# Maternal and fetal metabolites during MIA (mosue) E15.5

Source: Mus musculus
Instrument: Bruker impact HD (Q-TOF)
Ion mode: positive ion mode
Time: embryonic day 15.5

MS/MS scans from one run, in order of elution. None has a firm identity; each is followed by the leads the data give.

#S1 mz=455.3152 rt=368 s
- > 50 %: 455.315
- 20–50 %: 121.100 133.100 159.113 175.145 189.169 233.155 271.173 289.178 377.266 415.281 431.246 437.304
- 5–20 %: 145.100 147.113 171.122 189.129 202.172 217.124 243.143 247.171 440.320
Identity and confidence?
The ion is C29H43O4+.

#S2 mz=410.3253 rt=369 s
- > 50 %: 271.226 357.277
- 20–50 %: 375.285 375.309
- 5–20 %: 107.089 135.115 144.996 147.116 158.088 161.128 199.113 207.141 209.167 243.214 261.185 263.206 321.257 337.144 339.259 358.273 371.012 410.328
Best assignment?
Best ion formula, uncertain: C24H44NO4+. Likely class: Steroids and steroid derivatives. Confidence 0.82.
Assigned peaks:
410.328 = precursor
358.273 = C23H36NO2+ (CH8O2 lost)
357.277 = C24H37O2+ (2 H2O + NH3 lost)
321.257 = C24H33+ (H11NO4 lost)
271.226 = C16H31O3+
147.116 = C11H15+

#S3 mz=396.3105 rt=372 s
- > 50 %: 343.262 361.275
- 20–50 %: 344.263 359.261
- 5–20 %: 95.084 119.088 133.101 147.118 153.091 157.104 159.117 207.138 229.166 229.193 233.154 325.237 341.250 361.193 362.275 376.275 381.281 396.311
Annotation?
The ion is C23H42NO4+.

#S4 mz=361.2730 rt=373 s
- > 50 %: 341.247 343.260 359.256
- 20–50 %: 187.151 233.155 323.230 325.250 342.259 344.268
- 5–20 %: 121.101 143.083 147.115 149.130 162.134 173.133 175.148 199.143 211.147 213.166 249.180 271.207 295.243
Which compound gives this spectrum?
The ion is C23H37O3+.

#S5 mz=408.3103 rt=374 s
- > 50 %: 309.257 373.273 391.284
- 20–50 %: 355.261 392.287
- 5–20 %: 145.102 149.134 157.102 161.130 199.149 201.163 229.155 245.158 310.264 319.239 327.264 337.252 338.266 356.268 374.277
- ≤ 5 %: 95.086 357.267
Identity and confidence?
Tentatively 12-Ketolithocholic acid, CC(CCC(=O)O)C1CCC2C3CCC4CC(O)CCC4(C)C3CC(=O)C12C (C24H38O4, [M+NH4]+). Confidence 0.55.
Assigned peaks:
391.284 = C24H39O4+ (NH3 lost)
373.273 = C24H37O3+ (H2O + NH3 lost)
355.261 = C24H35O2+ (2 H2O + NH3 lost)
337.252 = C24H33O+ (H9NO3 lost)
309.257 = C23H33+ (CH9NO4 lost)
201.163 = C15H21+
199.149 = C15H19+
157.102 = C12H13+
95.086 = C7H11+
Structure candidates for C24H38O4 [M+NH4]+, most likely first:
12-Ketolithocholic acid, CC(CCC(=O)O)C1CCC2C3CCC4CC(O)CCC4(C)C3CC(=O)C12C 0.55
7beta-Hydroxy-12-oxo-5beta-cholan-24-oic Acid, CC(CCC(=O)O)C1CCC2C3C(O)CC4CCCCC4(C)C3CC(=O)C12C 0.07
3a,7k-chenodeoxy-cholic-acid, CC(CCC(=O)O)C1CCC2C3C(=O)CC4CC(O)CCC4(C)C3CCC12C 0.06
something else 0.32

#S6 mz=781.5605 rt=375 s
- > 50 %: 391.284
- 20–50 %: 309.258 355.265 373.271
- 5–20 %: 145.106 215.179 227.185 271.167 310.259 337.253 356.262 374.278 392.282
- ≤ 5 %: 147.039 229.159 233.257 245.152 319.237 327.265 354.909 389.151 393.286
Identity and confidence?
Best ion formula, uncertain: C48H77O8+. Another ion of the same compound would help confirm this. Confidence 0.78.
Assigned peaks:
391.284 = C24H39O4+
337.253 = C24H33O+
309.258 = C23H33+
229.159 = C16H21O+
215.179 = C16H23+

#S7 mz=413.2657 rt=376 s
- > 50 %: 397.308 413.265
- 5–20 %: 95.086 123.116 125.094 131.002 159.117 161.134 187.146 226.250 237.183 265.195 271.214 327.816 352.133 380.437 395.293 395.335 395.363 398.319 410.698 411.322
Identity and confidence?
Best ion formula, uncertain: C24H38NaO4+.

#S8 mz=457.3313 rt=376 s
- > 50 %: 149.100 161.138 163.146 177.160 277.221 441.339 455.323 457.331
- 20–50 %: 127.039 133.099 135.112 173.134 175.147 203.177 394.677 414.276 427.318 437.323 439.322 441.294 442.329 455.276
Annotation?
Best ion formula, uncertain: C29H45O4+. Much of the strong signal is not assigned to this ion.

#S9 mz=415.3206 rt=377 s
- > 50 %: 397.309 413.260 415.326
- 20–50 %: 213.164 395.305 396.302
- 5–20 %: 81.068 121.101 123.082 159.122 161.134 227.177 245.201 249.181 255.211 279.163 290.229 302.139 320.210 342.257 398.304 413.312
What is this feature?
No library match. No confident formula. Losses from the precursor: H2O to 397.309. By mass alone: 121.101 C9H13+.

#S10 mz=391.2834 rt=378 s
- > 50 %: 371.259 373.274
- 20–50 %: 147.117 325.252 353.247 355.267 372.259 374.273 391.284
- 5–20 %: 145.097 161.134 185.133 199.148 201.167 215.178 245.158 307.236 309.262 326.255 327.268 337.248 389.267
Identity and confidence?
The ion is C24H39O4+.

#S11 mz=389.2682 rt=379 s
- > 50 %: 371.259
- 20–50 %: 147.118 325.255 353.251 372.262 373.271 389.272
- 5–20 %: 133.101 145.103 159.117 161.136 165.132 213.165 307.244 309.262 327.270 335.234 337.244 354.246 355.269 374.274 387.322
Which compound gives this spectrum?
Best ion formula, uncertain: C24H37O4+. This spectrum alone may not be enough to confirm it.

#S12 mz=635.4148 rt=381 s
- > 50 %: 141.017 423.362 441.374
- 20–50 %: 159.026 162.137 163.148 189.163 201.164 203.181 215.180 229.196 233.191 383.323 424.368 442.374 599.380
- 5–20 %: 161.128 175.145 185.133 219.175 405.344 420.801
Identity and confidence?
Likely formula C36H58O9 ([M+H]+, ion C36H59O9+).

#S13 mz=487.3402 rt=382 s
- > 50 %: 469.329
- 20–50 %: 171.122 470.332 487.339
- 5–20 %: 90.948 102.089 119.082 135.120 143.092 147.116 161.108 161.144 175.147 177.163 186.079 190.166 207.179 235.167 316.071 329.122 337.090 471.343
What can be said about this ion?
Best ion formula, uncertain: C30H47O5+. This scan alone may not settle the call. Much of the strong signal is not assigned to this ion.

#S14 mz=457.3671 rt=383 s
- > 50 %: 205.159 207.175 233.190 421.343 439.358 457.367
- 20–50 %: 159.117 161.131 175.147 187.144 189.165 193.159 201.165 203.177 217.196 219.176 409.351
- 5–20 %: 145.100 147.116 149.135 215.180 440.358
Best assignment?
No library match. No confident formula. By mass alone: 159.117 C12H15+.

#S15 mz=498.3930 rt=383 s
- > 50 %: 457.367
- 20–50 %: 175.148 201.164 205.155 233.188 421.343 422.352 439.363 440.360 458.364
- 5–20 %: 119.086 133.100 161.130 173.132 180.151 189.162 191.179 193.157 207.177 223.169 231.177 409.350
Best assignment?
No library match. No confident formula. By mass alone: 173.132 C13H17+, 133.100 C10H13+, 119.086 C9H11+.
